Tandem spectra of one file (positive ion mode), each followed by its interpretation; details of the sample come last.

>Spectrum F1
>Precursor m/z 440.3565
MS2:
45.0338	0.045 <C2H5O+>
57.0706	0.035
71.0855	0.051 <C5H11+>
85.1011	0.150 <C6H13+>
89.0597	0.786 <C4H9O2+>
90.0627	0.061
99.1164	0.040
117.0942	0.030
133.0858	0.761 <C6H13O3+>
134.0898	0.046
141.1635	0.086 <C10H21+>
177.1118	0.416 <C8H17O4+>
185.1901	0.120 <C12H25O+>
221.1408	0.032
229.2155	0.228 <C14H29O2+>
239.1497	0.032
273.2415	0.090
283.1742	0.542 <C12H27O7+ loss of C10H23N>
284.1738	0.035
423.3300	1.000 <C22H47O7+ loss of NH3>
424.3345	0.124
440.3580	0.035 <C22H50NO7+ precursor>
$$$$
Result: [M+NH4]+ of C22H46O7; a weak lead is CCCCCCCCCCOCCOCCOCCOCCOCCOCCO or something close to it. Class: Organooxygen compounds. It comes off at 584 s.
Chance of each structure for C22H46O7 [M+NH4]+: CCCCCCCCCCOCCOCCOCCOCCOCCOCCO 0.61; CC(C)CCCCCCCOCCOCCOCCOCCOCCOCCO 0.05; CCCCCC(CCC)COCCOCCOCCOCCOCCOCCO 0.03; not listed 0.31

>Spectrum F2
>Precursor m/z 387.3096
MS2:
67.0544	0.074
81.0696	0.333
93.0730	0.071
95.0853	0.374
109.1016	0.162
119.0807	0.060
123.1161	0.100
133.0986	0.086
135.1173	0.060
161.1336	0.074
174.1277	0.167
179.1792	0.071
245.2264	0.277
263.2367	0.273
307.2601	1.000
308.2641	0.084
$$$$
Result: Likely formula C22H42O5 ([M+H]+, ion C22H43O5+). It comes off at 588 s.

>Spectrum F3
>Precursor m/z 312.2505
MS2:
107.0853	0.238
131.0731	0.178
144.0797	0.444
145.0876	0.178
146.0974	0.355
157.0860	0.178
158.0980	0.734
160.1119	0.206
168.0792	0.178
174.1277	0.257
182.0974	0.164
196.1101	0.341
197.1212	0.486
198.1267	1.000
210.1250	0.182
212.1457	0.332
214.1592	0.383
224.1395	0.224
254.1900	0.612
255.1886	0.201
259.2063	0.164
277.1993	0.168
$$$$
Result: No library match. No formula scored well. Small ions: 107.0853 C8H11+. It comes off at 591 s.

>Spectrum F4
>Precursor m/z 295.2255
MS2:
67.0536	0.233 <C5H7+>
79.0548	0.533 <C6H7+>
81.0331	0.255 <C5H5O+>
81.0696	0.511 <C6H9+>
91.0536	0.795 <C7H7+>
93.0696	0.718 <C7H9+>
95.0487	0.414 <C6H7O+>
95.0850	0.444 <C7H11+>
99.0806	1.000 <C6H11O+ loss of C12H20O2>
105.0697	0.605 <C8H9+ loss of C10H22O3>
107.0852	0.406 <C8H11+ loss of C10H20O3>
119.0847	0.302 <C9H11+ loss of C9H20O3>
133.1004	0.255 <C10H13+ loss of C8H18O3>
135.1165	0.381 <C10H15+ loss of C8H16O3>
147.1162	0.408 <C11H15+ loss of C7H16O3>
149.1331	0.282
151.1114	0.733 <C10H15O+ loss of C8H16O2>
161.1321	0.562 <C12H17+ loss of C6H14O3>
163.1109	0.234 <C11H15O+ loss of C7H16O2>
165.1267	0.241 <C11H17O+ loss of C7H14O2>
179.1416	0.709 <C12H19O+ loss of C6H12O2>
277.2155	0.897 <C18H29O2+ loss of H2O>
$$$$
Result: A weak lead: FA 18:3;O, C18H30O3, [M+H]+. It comes off at 596 s.

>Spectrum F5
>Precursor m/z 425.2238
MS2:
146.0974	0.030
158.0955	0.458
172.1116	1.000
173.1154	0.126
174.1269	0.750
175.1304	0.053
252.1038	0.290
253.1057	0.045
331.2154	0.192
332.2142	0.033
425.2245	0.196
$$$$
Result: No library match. No formula scored well. Small ions: 174.1269 C12H16N+, 172.1116 C12H14N+, 158.0955 C11H12N+. It comes off at 597 s.

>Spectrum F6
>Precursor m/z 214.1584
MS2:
157.0854	0.059
158.0958	0.074 <C11H12N+ loss of C4H8>
168.0844	0.053
182.0957	0.069
184.1119	0.129 <C13H14N+ loss of C2H6>
198.1259	0.759
199.1341	1.000 <C14H17N+•>
200.1387	0.160
214.1576	0.262 <C15H20N+ precursor>
$$$$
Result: Likely formula C15H19N ([M+H]+, ion C15H20N+). It comes off at 597 s.

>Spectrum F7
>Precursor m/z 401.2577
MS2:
174.1274	0.050 <C12H16N+>
184.1124	0.038 <C13H14N+>
198.0913	0.100 <C13H12NO+>
198.1255	0.075
199.0944	0.033
199.1341	0.233 <C14H17N+•>
212.1061	0.062 <C14H14NO+ loss of C13H19N>
212.1421	0.376 <C15H18N+ loss of C12H15NO>
213.1134	0.342 <C14H15NO+•>
213.1467	0.049
214.1200	0.041
214.1577	0.212 <C15H20N+ loss of C12H13NO>
228.1374	0.550 <C15H18NO+ loss of C12H15N>
229.1406	0.041
269.1767	0.080 <C18H23NO+•>
284.1997	0.401 <C19H26NO+ loss of C8H7N>
285.2044	0.055
342.2028	0.033
356.1877	0.070
371.2109	0.458 <C25H27N2O+ loss of C2H6>
372.2171	0.056
401.2571	1.000 <C27H33N2O+ precursor>
$$$$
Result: Ion formula probably C27H33N2O+. It comes off at 599 s.

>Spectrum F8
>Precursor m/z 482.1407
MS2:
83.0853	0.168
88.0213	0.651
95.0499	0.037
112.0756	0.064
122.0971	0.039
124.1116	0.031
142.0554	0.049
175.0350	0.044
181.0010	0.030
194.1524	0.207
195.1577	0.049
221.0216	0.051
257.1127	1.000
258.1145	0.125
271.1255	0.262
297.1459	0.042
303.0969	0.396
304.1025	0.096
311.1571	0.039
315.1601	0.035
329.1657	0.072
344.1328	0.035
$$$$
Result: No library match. No formula scored well. Small ions: 112.0756 C6H10NO+, 83.0853 C6H11+. It comes off at 599 s.

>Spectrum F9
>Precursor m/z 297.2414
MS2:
67.0538	0.110 <C5H7+>
79.0542	0.106 <C6H7+>
81.0702	0.302 <C6H9+>
93.0694	0.140 <C7H9+>
95.0844	0.236 <C7H11+>
96.0897	0.067
97.0995	0.055
109.0995	0.180
123.1110	0.053
135.1160	0.067 <C10H15+ loss of C8H18O3>
141.1266	0.069 <C9H17O+ loss of C9H16O2>
144.0844	0.055
157.0867	0.120
158.0952	0.176
169.1576	0.403 <C11H21O+ loss of C7H12O2>
173.1154	0.102
183.1371	1.000 <C11H19O2+ loss of C7H14O>
204.0860	0.063
233.2224	0.055
251.2363	0.202 <C17H31O+ loss of CH2O2>
252.2420	0.086
279.2333	0.079
$$$$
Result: Likely formula C18H32O3 ([M+H]+, ion C18H33O3+). It comes off at 603 s.

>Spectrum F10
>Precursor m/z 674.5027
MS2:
45.0334	0.023
57.0699	0.038
71.0864	0.063
73.0643	0.026
83.0856	0.022
85.1010	0.155 <C6H13+>
87.0430	0.039
89.0597	1.000 <C4H9O2+>
90.0632	0.033
99.1164	0.041 <C7H15+>
107.0701	0.038
117.0896	0.033
133.0858	0.363 <C6H13O3+>
155.1768	0.025
174.1261	0.061
177.1133	0.068
221.1359	0.024
243.2349	0.028
657.4802	0.049
674.5056	0.262 <C33H72NO12+ precursor>
$$$$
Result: [M+NH4]+ of C33H68O12; a weak lead is CCCCCCCCCCCOCCOCCOCCOCCOCCOCCOCCOCCOCCOCCOCCO or something close to it. It comes off at 604 s.
Chance of each structure for C33H68O12 [M+NH4]+: CCCCCCCCCCCOCCOCCOCCOCCOCCOCCOCCOCCOCCOCCOCCO 0.60; not listed 0.40

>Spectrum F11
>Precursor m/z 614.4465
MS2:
89.0595	0.052 <C4H9O2+>
133.0858	0.027
227.1998	1.000 <C14H27O2+>
228.2032	0.111
597.4175	0.037
614.4454	0.122 <C30H64NO11+ precursor>
$$$$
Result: [M+NH4]+ of C30H60O11; probably CCCCCCCCCCCC(=O)OCCOCCOCCOCCOCCOCCOCCOCCOCCO or a near isomer. It comes off at 604 s.
Chance of each structure for C30H60O11 [M+NH4]+: CCCCCCCCCCCC(=O)OCCOCCOCCOCCOCCOCCOCCOCCOCCO 0.72; not listed 0.28

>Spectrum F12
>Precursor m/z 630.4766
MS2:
45.0341	0.038
71.0857	0.096 <C5H11+>
85.1015	0.135 <C6H13+>
87.0440	0.077 <C4H7O2+>
89.0596	1.000 <C4H9O2+>
90.0635	0.024
99.1160	0.028
107.0693	0.037
113.1329	0.024
117.0927	0.032
133.0857	0.326 <C6H13O3+>
174.1296	0.037
177.1110	0.128 <C8H17O4+>
243.2301	0.026
287.2675	0.024
613.4574	0.098
630.4765	0.711 <C31H68NO11+ precursor>
$$$$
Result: [M+NH4]+ of C31H64O11; a weak lead is CCCCCCCCCCCOCCOCCOCCOCCOCCOCCOCCOCCOCCOCCO or something close to it. It comes off at 605 s.
Chance of each structure for C31H64O11 [M+NH4]+: CCCCCCCCCCCOCCOCCOCCOCCOCCOCCOCCOCCOCCOCCO 0.58; not listed 0.42

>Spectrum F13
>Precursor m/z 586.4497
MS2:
45.0338	0.049 <C2H5O+>
57.0704	0.040
71.0858	0.069 <C5H11+>
85.1009	0.201 <C6H13+>
87.0441	0.048 <C4H7O2+>
89.0596	1.000 <C4H9O2+>
97.1005	0.048 <C7H13+>
107.0701	0.046 <C4H11O3+>
117.0912	0.045 <C6H13O2+>
131.0719	0.037
133.0856	0.424 <C6H13O3+>
174.1261	0.084
177.1122	0.196 <C8H17O4+>
199.2119	0.029
221.1374	0.059 <C10H21O5+>
243.2311	0.122 <C15H31O2+>
287.2606	0.037
309.1967	0.031
415.2509	0.063 <C18H39O10+ loss of C11H25N>
569.4242	0.392 <C29H61O10+ loss of NH3>
570.4240	0.065
586.4509	0.867 <C29H64NO10+ precursor>
$$$$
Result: [M+NH4]+ of C29H60O10; a weak lead is CCCCCCCCCCCOCCOCCOCCOCCOCCOCCOCCOCCOCCO or something close to it. It comes off at 605 s.
Chance of each structure for C29H60O10 [M+NH4]+: CCCCCCCCCCCOCCOCCOCCOCCOCCOCCOCCOCCOCCO 0.60; not listed 0.40

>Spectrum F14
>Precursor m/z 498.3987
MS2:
45.0339	0.119 <C2H5O+>
57.0698	0.069 <C4H9+>
71.0862	0.064 <C5H11+>
83.0852	0.043 <C6H11+>
85.1008	0.180 <C6H13+>
89.0597	1.000 <C4H9O2+>
97.1007	0.051 <C7H13+>
117.0907	0.039
133.0855	0.821 <C6H13O3+>
155.1786	0.080 <C11H23+>
174.1263	0.060 <C12H16N+>
177.1114	0.448 <C8H17O4+>
199.2048	0.101 <C13H27O+>
221.1348	0.127
243.2313	0.210 <C15H31O2+>
244.2342	0.044
287.2572	0.061
327.1996	0.415 <C14H31O8+ loss of C11H25N>
328.2006	0.082
481.3716	0.979 <C25H53O8+ loss of NH3>
482.3737	0.167
498.3985	0.278 <C25H56NO8+ precursor>
$$$$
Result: [M+NH4]+ of C25H52O8; a weak lead is CCCCCCCCCCCOCCOCCOCCOCCOCCOCCOCCO or something close to it. It comes off at 607 s.
Chance of each structure for C25H52O8 [M+NH4]+: CCCCCCCCCCCOCCOCCOCCOCCOCCOCCOCCO 0.55; not listed 0.45

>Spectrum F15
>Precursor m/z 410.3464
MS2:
45.0333	0.107 <C2H5O+>
57.0697	0.129 <C4H9+>
71.0850	0.080 <C5H11+>
85.1012	0.100 <C6H13+>
89.0592	0.987
99.1171	0.038
107.0714	0.061
117.0907	0.034
133.0856	1.000
134.0899	0.090
151.0994	0.080
155.1780	0.070 <C11H23+>
174.1263	0.177 <C12H16N+>
177.1112	0.306
199.2052	0.131 <C13H27O+>
239.1479	0.978 <C10H23O6+ loss of C11H25N>
240.1498	0.093
243.2304	0.127
349.2930	0.041 <C19H41O5+ loss of C2H7NO>
393.3189	0.887 <C21H45O6+ loss of NH3>
394.3269	0.123
395.3265	0.038
$$$$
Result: [M+NH4]+ of C21H44O6; a weak lead is 2-[2-[2-[2-(2-undecoxyethoxy)ethoxy]ethoxy]ethoxy]ethanol, CCCCCCCCCCCOCCOCCOCCOCCOCCO or something close to it. Class: Organooxygen compounds. It comes off at 607 s.
Chance of each structure for C21H44O6 [M+NH4]+: 2-[2-[2-[2-(2-undecoxyethoxy)ethoxy]ethoxy]ethoxy]ethanol, CCCCCCCCCCCOCCOCCOCCOCCOCCO 0.55; CC(C)CCCCCCCCOCCOCCOCCOCCOCCO 0.06; CCCCCCCC(C)CCOCCOCCOCCOCCOCCO 0.05; CCC(C)CCCCCCCOCCOCCOCCOCCOCCO 0.05; not listed 0.29

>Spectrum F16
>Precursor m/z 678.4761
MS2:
45.0343	0.084 <C2H5O+>
57.0703	0.029
71.0855	0.105 <C5H11+>
85.1012	0.232 <C6H13+>
87.0437	0.102 <C4H7O2+>
89.0595	1.000 <C4H9O2+>
90.0629	0.034
121.0651	0.126 <C8H9O+>
133.0852	0.510 <C6H13O3+>
135.0813	0.034
147.0811	0.111
149.0988	0.029
165.0885	0.029
174.1261	0.099
177.1134	0.058
247.2053	0.567 <C17H27O+>
248.2115	0.030
291.2302	0.173 <C19H31O2+>
335.2112	0.036
678.4767	0.549 <C35H68NO11+ precursor>
$$$$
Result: [M+NH4]+ of C35H64O11; a weak lead is CC(C)CCCCCCc1ccc(OCCOCCOCCOCCOCCOCCOCCOCCOCCOCCO)cc1 or something close to it. It comes off at 610 s.
Chance of each structure for C35H64O11 [M+NH4]+: CCCCCCCCCc1ccc(OCCOCCOCCOCCOCCOCCOCCOCCOCCOCCO)cc1 0.29; CCCCCCC(C)(C)c1ccc(OCCOCCOCCOCCOCCOCCOCCOCCOCCOCCO)cc1 0.14; CC(C)C(C)CC(C)(C)c1ccc(OCCOCCOCCOCCOCCOCCOCCOCCOCCOCCO)cc1 0.06; CC(C)CCCCCCc1ccc(OCCOCCOCCOCCOCCOCCOCCOCCOCCOCCO)cc1 0.03; not listed 0.48

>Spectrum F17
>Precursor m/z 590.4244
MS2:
45.0338	0.055 <C2H5O+>
71.0852	0.107 <C5H11+>
85.1009	0.145 <C6H13+>
87.0436	0.069 <C4H7O2+>
89.0593	0.750
91.0547	0.084 <C7H7+>
121.0645	0.360 <C8H9O+>
133.0858	0.411
135.0800	0.107 <C9H11O+>
147.0810	0.089 <C10H11O+>
149.0963	0.067 <C10H13O+>
165.0908	0.048 <C10H13O2+>
174.1267	0.075 <C12H16N+>
177.1130	0.121
247.2049	0.408 <C17H27O+>
248.2156	0.051
291.2313	0.146 <C19H31O2+>
317.2479	0.047 <C21H33O2+>
447.2600	0.063
573.3962	0.426 <C31H57O9+ loss of NH3>
574.4038	0.062
590.4230	1.000 <C31H60NO9+ precursor>
$$$$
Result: [M+NH4]+ of C31H56O9; a weak lead is CCCCCCCCCc1ccc(OCCOCCOCCOCCOCCOCCOCCOCCO)cc1 or something close to it. Class: Phenol ethers. It comes off at 610 s.
Chance of each structure for C31H56O9 [M+NH4]+: CCCCCCCCCc1ccc(OCCOCCOCCOCCOCCOCCOCCOCCO)cc1 0.42; CCCCCCC(C)(C)c1ccc(OCCOCCOCCOCCOCCOCCOCCOCCO)cc1 0.07; CCC(C)CCC(CC)c1ccc(OCCOCCOCCOCCOCCOCCOCCOCCO)cc1 0.03; not listed 0.48

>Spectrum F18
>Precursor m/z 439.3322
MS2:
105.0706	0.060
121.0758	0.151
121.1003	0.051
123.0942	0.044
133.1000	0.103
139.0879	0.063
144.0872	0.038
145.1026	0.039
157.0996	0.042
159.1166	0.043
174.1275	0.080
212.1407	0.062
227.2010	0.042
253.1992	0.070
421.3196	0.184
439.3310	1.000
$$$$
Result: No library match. No formula scored well. Small ions: 174.1275 C12H16N+, 159.1166 C12H15+, 121.1003 C9H13+, 121.0758 C7H9N2+. It comes off at 611 s.

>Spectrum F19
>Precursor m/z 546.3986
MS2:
45.0334	0.054 <C2H5O+>
71.0851	0.106 <C5H11+>
85.1006	0.128 <C6H13+>
89.0594	0.617
91.0538	0.043 <C7H7+>
93.0698	0.059 <C7H9+>
121.0648	0.378 <C8H9O+>
133.0856	0.446
135.0816	0.093
147.0818	0.077
165.0932	0.118
174.1278	0.130 <C12H16N+>
177.1112	0.211
221.1360	0.063
247.2052	0.218 <C17H27O+>
291.2308	0.206 <C19H31O2+>
335.2577	0.053
403.2310	0.336 <C20H35O8+ loss of C9H21N>
404.2353	0.044
529.3710	1.000 <C29H53O8+ loss of NH3>
530.3770	0.206
546.3977	0.790 <C29H56NO8+ precursor>
$$$$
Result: [M+NH4]+ of C29H52O8; a weak lead is CCCCCCCCCc1ccc(OCCOCCOCCOCCOCCOCCOCCO)cc1 or something close to it. Class: Benzene and substituted derivatives. It comes off at 612 s.
Chance of each structure for C29H52O8 [M+NH4]+: CCCCCCCCCc1ccc(OCCOCCOCCOCCOCCOCCOCCO)cc1 0.22; CCCCCCC(C)(C)c1ccc(OCCOCCOCCOCCOCCOCCOCCO)cc1 0.18; not listed 0.60

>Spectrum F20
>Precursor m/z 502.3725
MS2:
45.0338	0.074 <C2H5O+>
57.0712	0.062
71.0851	0.195 <C5H11+>
85.1013	0.158 <C6H13+>
89.0599	0.790
91.0535	0.080 <C7H7+>
93.0699	0.076 <C7H9+>
121.0650	0.475 <C8H9O+>
133.0854	0.581
149.0944	0.077
165.0907	0.128 <C10H13O2+>
174.1273	0.095 <C12H16N+>
177.1129	0.223
209.1181	0.135
247.2039	0.109 <C17H27O+>
291.2327	0.149
335.2568	0.079
359.2057	1.000 <C18H31O7+ loss of C9H21N>
360.2102	0.101
485.3477	0.848 <C27H49O7+ loss of NH3>
486.3487	0.140
502.3724	0.110 <C27H52NO7+ precursor>
$$$$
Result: [M+NH4]+ of C27H48O7; a weak lead is CCCCCCCCCc1ccc(OCCOCCOCCOCCOCCOCCO)cc1 or something close to it. Class: Benzene and substituted derivatives. It comes off at 612 s.
Chance of each structure for C27H48O7 [M+NH4]+: CCCCCCC(C)(C)c1ccc(OCCOCCOCCOCCOCCOCCO)cc1 0.21; CCCCCCCCCc1ccc(OCCOCCOCCOCCOCCOCCO)cc1 0.14; not listed 0.65

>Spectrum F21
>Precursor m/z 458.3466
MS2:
45.0341	0.029
57.0708	0.060
71.0851	0.089 <C5H11+>
85.1008	0.087 <C6H13+>
89.0602	0.307
93.0709	0.039
121.0652	0.288 <C8H9O+>
131.0846	0.028
133.0861	0.311
135.0818	0.042
147.0804	0.057 <C10H11O+>
165.0905	0.112 <C10H13O2+>
174.1288	0.028
177.1643	0.072 <C13H21+>
209.1169	0.050 <C12H17O3+>
227.1281	0.044 <C12H19O4+>
291.2291	0.055
315.1798	1.000 <C16H27O6+ loss of C9H21N>
316.1824	0.159
317.1837	0.036
441.3214	0.270 <C25H45O6+ loss of NH3>
442.3189	0.070
$$$$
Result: [M+NH4]+ of C25H44O6; a weak lead is CCCCCCCCCc1ccc(OCCOCCOCCOCCOCCO)cc1 or something close to it. It comes off at 613 s.
Chance of each structure for C25H44O6 [M+NH4]+: CCCCCCC(C)(C)c1ccc(OCCOCCOCCOCCOCCO)cc1 0.28; CCCCCCCCCc1ccc(OCCOCCOCCOCCOCCO)cc1 0.14; not listed 0.58

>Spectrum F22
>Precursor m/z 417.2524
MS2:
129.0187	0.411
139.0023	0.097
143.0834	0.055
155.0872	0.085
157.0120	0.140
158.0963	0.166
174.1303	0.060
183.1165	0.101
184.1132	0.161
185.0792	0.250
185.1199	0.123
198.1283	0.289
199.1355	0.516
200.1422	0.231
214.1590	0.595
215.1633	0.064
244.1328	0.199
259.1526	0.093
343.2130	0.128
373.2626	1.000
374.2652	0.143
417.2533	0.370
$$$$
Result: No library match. No formula scored well. Neutral losses: CO2 to 373.2626. Small ions: 158.0963 C11H12N+. It comes off at 617 s.

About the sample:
Instrument: ESI-qQTOF Impact II
Run type: medium control
Method: positive mode UPLC-MS/MS
Medium: A1 medium
Extract: ethyl acetate crude extract
Data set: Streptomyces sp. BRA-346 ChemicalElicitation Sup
